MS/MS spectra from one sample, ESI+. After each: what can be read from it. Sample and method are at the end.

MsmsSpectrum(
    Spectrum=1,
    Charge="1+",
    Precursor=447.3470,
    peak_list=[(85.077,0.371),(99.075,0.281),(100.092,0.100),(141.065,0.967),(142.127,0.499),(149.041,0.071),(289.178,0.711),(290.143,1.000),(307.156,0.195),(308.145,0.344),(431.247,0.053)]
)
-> Ion formula probably C28H47O4+. This scan alone may not settle the call. Much of the strong signal is not assigned to this ion. Eluted at 19.6 min.

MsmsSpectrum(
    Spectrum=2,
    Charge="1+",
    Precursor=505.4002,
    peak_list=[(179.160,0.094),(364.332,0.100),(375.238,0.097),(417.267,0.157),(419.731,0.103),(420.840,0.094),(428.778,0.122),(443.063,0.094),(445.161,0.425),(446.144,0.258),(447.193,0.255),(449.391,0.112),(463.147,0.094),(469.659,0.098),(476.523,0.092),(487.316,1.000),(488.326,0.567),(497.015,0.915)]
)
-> Ion formula probably C30H53N2O4+. This scan alone may not settle the call. Much of the strong signal is not assigned to this ion. Eluted at 19.6 min.

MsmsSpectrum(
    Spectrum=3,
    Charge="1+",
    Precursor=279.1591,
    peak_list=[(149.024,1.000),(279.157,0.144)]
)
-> Ion C16H23O4+, likely [M+H]+ of C16H22O4; structure open. Class: Benzene and substituted derivatives. (p = 0.80). Eluted at 19.6 min.
Peak formulas, by exact mass: 149.024 C8H5O3+; 279.157 precursor
Ranked candidates for C16H22O4 [M+H]+: Diisobutyl phthalate, CC(C)COC(=O)c1ccccc1C(=O)OCC(C)C, p=0.30; Dibutyl phthalate, CCCCOC(=O)c1ccccc1C(=O)OCCCC, p=0.06; something else, p=0.64

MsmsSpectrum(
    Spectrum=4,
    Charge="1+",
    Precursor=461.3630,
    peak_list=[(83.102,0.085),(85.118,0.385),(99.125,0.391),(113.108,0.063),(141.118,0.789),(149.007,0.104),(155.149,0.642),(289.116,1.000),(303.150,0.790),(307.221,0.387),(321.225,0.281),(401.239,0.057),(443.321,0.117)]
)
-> Ion formula probably C29H49O4+. This scan alone may not settle the call. Much of the strong signal is not assigned to this ion. Eluted at 19.7 min.

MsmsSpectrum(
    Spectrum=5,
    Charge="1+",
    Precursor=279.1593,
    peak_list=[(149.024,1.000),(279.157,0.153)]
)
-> Ion C16H23O4+, likely [M+H]+ of C16H22O4; structure open. Class: Benzene and substituted derivatives. (p = 0.78). Eluted at 19.9 min.
Peak formulas, by exact mass: 149.024 C8H5O3+; 279.157 precursor
Ranked candidates for C16H22O4 [M+H]+: Dibutyl phthalate, CCCCOC(=O)c1ccccc1C(=O)OCCCC, p=0.30; Octyl hydrogen phthalate, CCCCCCCCOC(=O)c1ccccc1C(=O)O, p=0.06; Diisobutyl phthalate, CC(C)COC(=O)c1ccccc1C(=O)OCC(C)C, p=0.06; something else, p=0.58

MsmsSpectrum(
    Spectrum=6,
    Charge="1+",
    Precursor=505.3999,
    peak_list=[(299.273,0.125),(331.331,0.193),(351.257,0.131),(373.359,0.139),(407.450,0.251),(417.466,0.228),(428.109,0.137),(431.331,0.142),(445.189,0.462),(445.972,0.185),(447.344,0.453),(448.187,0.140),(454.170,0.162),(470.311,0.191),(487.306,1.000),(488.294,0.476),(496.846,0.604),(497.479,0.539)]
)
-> Ion formula probably C30H53N2O4+. This scan alone may not settle the call. Eluted at 19.9 min.

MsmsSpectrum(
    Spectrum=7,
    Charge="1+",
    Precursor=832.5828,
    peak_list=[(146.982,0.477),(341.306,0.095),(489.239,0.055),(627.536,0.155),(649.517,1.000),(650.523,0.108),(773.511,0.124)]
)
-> Tentatively the lipid PC 38:4 (C46H84NO8P, [M+Na]+). (p = 0.50). Eluted at 20.4 min.
Peak formulas, by exact mass: 146.982 C2H5NaO4P+; 341.306 C21H41O3+; 489.239 C25H39NaO6P+; 627.536 C41H71O4+; 773.511 C43H75NaO8P+ loss of C3H9N

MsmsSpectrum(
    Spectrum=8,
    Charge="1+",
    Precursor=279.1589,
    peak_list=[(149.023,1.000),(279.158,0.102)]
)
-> Ion C16H23O4+, likely [M+H]+ of C16H22O4; structure open. Class: Benzene and substituted derivatives. (p = 0.84). Eluted at 20.5 min.
Peak formulas, by exact mass: 149.023 C8H5O3+; 279.158 precursor
Ranked candidates for C16H22O4 [M+H]+: Dibutyl phthalate, CCCCOC(=O)c1ccccc1C(=O)OCCCC, p=0.30; Octyl hydrogen phthalate, CCCCCCCCOC(=O)c1ccccc1C(=O)O, p=0.05; Diisobutyl phthalate, CC(C)COC(=O)c1ccccc1C(=O)OCC(C)C, p=0.04; something else, p=0.61

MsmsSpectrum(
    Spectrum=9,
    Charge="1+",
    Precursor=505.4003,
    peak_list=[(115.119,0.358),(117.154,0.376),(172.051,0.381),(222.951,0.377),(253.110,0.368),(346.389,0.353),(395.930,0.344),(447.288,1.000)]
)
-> Ion formula probably C30H53N2O4+. This scan alone may not settle the call. Eluted at 20.7 min.

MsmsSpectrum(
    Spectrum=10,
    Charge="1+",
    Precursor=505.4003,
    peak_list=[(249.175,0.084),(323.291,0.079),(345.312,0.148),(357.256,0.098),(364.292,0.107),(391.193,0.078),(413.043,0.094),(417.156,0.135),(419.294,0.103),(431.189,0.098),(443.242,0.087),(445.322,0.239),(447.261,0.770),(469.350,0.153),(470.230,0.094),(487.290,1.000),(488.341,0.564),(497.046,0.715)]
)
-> Ion formula probably C30H53N2O4+. This scan alone may not settle the call. Eluted at 20.8 min.

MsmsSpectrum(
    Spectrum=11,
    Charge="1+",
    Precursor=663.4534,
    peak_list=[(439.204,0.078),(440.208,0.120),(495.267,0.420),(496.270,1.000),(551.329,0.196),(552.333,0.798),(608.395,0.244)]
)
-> [M+H]+ of C42H63O4P, probably Tris(2,4-di-tert-butylphenyl)phosphate, CC(C)(C)c1ccc(OP(=O)(Oc2ccc(C(C)(C)C)cc2C(C)(C)C)Oc2ccc(C(C)(C)C)cc2C(C)(C)C)c(C(C)(C)C)c1. Eluted at 20.9 min.

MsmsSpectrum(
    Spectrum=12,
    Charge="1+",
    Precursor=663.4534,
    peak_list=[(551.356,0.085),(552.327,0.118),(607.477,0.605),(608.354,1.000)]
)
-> The ion is C42H64O4P+. This scan alone may not settle the call. Much of the strong signal is not assigned to this ion. Eluted at 20.9 min.

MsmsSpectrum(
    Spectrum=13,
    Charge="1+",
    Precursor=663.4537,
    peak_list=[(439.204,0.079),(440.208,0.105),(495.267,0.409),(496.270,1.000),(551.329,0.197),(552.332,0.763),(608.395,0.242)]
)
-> [M+H]+ of C42H63O4P, probably Tris(2,4-di-tert-butylphenyl)phosphate, CC(C)(C)c1ccc(OP(=O)(Oc2ccc(C(C)(C)C)cc2C(C)(C)C)Oc2ccc(C(C)(C)C)cc2C(C)(C)C)c(C(C)(C)C)c1. Eluted at 21.0 min.

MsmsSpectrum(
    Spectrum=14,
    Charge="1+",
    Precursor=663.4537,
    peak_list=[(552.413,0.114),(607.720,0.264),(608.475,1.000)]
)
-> The ion is C42H64O4P+. This scan alone may not settle the call. Eluted at 21.0 min.

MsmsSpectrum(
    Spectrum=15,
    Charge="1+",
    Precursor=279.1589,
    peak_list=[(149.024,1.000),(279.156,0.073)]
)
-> Ion C16H23O4+, likely [M+H]+ of C16H22O4; structure open. Class: Benzene and substituted derivatives. (p = 0.78). Eluted at 21.1 min.
Peak formulas, by exact mass: 149.024 C8H5O3+
Ranked candidates for C16H22O4 [M+H]+: Dibutyl phthalate, CCCCOC(=O)c1ccccc1C(=O)OCCCC, p=0.30; Octyl hydrogen phthalate, CCCCCCCCOC(=O)c1ccccc1C(=O)O, p=0.05; Diisobutyl phthalate, CC(C)COC(=O)c1ccccc1C(=O)OCC(C)C, p=0.05; something else, p=0.60

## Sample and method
Mass spectrometer: LTQ Velos ETD
Sample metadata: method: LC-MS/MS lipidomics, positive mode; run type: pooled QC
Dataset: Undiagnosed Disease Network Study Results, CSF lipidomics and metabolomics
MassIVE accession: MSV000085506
